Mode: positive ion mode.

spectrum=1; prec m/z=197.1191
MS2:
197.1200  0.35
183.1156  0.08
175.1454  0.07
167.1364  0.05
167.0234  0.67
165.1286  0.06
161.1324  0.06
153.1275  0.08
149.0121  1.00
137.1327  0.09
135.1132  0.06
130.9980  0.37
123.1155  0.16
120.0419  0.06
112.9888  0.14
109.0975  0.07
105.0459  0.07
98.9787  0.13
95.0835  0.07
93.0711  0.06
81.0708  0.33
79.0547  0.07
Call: Small ions: 153.1275 C10H17O+, 137.1327 C10H17+, 79.0547 C6H7+. Elutes at 8.8 min.

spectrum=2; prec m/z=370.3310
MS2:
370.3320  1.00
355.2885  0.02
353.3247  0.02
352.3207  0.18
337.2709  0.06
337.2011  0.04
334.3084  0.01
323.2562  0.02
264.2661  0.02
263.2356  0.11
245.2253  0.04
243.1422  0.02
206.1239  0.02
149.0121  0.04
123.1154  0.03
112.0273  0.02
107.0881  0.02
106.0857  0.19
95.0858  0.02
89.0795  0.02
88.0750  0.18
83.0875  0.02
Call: Tentatively the lipid FA 18:1 amide of diethanolamine (C22H43NO3, [M+H]+). Elutes at 8.8 min.
Peak formulas, by exact mass: 88.0750 C4H10NO+; 95.0858 C7H11+; 106.0857 C4H12NO2+; 123.1154 C9H15+; 264.2661 C18H34N+; 334.3084 C22H40NO+; 352.3207 C22H42NO2+; 370.3320 C22H44NO3+ precursor

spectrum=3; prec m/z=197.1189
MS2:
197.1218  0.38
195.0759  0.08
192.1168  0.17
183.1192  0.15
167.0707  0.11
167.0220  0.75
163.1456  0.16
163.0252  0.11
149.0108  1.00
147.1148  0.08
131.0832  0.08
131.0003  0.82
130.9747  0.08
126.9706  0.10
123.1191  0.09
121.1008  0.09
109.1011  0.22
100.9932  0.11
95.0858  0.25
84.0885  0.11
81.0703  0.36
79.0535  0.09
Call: Small ions: 121.1008 C9H13+, 109.1011 C8H13+, 95.0858 C7H11+, 81.0703 C6H9+. Elutes at 8.8 min.

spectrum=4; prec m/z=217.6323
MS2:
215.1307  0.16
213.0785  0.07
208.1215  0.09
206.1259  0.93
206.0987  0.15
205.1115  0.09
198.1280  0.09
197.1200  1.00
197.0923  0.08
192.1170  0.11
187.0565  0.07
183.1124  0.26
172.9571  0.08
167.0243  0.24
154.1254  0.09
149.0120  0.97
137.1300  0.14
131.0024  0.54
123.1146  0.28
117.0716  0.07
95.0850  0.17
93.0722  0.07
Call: Unassigned. Elutes at 8.8 min.

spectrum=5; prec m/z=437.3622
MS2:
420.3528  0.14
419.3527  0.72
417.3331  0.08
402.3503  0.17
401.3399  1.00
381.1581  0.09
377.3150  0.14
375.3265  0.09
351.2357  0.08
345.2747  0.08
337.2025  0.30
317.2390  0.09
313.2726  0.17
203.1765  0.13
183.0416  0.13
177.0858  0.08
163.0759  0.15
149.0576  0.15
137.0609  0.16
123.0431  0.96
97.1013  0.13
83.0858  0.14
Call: C27H49O4+; most likely C27H48O4 as [M+H]+. No structure assigned. This scan alone may not settle the call. Elutes at 8.8 min.
Peak formulas, by exact mass: 83.0858 C6H11+; 97.1013 C7H13+; 123.0431 C7H7O2+; 313.2726 C19H37O3+; 401.3399 C27H45O2+

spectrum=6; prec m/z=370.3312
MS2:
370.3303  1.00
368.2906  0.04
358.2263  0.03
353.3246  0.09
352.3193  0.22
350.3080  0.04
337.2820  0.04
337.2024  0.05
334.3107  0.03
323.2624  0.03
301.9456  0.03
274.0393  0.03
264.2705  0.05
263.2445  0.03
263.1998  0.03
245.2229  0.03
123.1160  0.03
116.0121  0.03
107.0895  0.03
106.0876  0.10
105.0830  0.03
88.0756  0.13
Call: Composition C22H44NO3+; not identified further. Elutes at 8.8 min.

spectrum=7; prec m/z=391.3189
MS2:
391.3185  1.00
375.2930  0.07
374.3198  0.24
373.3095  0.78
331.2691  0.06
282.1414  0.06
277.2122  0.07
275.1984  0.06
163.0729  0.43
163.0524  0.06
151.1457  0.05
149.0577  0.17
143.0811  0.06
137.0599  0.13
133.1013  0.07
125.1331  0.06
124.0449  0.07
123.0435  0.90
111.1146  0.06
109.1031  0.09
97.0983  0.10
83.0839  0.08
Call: Ion formula probably C25H43O3+. This scan alone may not settle the call. Elutes at 8.8 min.
Peak formulas, by exact mass: 83.0839 C6H11+; 123.0435 C7H7O2+; 133.1013 C10H13+; 137.0599 C8H9O2+; 275.1984 C18H27O2+; 373.3095 C25H41O2+; 391.3185 C25H43O3+ precursor

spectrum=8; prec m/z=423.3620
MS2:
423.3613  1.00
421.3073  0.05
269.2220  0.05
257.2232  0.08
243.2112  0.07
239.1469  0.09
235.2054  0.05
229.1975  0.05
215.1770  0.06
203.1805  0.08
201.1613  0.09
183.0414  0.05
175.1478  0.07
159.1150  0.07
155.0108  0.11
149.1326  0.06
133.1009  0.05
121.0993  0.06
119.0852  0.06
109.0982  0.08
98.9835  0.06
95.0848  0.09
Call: Ion formula probably C30H47O+. This scan alone may not settle the call. Elutes at 8.8 min.

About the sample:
Sample origin: Mus musculus
Mass spectrometer: Bruker impact HD (Q-TOF)
Study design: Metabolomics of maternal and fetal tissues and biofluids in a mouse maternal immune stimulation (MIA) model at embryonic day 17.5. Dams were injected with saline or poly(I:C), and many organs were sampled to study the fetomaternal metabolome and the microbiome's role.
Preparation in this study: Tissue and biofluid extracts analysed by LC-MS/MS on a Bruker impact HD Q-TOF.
Material: feces
Time: embryonic day 17.5
Treatment: poly(I:C) (maternal immune stimulation)
Data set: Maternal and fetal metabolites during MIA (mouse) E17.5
Tags: Microbiome, pregnancy, fetomaternal
